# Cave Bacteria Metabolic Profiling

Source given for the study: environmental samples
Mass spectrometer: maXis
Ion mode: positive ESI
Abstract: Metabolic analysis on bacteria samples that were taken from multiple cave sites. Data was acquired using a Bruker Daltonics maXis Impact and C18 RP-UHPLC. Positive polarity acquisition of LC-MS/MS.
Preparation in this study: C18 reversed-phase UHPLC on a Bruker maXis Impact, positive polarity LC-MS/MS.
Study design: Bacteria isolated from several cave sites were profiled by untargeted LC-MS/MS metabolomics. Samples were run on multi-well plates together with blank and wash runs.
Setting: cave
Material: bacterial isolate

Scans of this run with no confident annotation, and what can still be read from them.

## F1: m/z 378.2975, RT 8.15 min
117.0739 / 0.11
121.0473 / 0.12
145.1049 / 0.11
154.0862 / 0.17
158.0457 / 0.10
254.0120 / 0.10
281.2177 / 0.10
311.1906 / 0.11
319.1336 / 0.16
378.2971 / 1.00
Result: Ion formula C21H41NNaO3+; adduct and structure open. This ion alone may not settle the call.

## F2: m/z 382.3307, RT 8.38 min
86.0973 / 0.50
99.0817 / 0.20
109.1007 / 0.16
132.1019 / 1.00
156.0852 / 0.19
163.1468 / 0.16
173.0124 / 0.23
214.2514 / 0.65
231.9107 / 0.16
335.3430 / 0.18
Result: C23H44NO3+; most likely C23H43NO3 as [M+H]+. No structure assigned.

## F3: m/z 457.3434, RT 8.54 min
72.9900 / 0.13
130.0653 / 0.16 [C9H8N+]
146.0606 / 0.60 [C9H8NO+]
149.0027 / 0.13
151.8185 / 0.12
159.0916 / 0.54 [C10H11N2+]
160.0949 / 0.19
188.0711 / 1.00 [C11H10NO2+]
189.0727 / 0.25
205.0969 / 0.13 [C11H13N2O2+]
Result: C28H45N2O3+; most likely C28H44N2O3 as [M+H]+. No structure assigned.

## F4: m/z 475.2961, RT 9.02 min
175.0137 / 0.08 [C6H8O4P+]
210.9648 / 0.07
251.0461 / 1.00
252.0475 / 0.11
307.1097 / 0.98 [C16H20O4P+]
308.1109 / 0.12
363.1698 / 0.62 [C20H28O4P+]
364.1728 / 0.17
419.2236 / 0.07
473.3989 / 0.24
Result: [M+H]+ of C28H43O4P; best candidate, uncertain: bis(2,4-ditert-butylphenyl) hydrogen phosphate, CC(C)(C)c1ccc(OP(=O)(O)Oc2ccc(C(C)(C)C)cc2C(C)(C)C)c(C(C)(C)C)c1. Likely class: Organic phosphoric acids and derivatives. This scan alone may not settle the call.
Candidates for C28H43O4P [M+H]+, with the chance of each: bis(2,4-ditert-butylphenyl) hydrogen phosphate, CC(C)(C)c1ccc(OP(=O)(O)Oc2ccc(C(C)(C)C)cc2C(C)(C)C)c(C(C)(C)C)c1, p=0.52; other, p=0.48
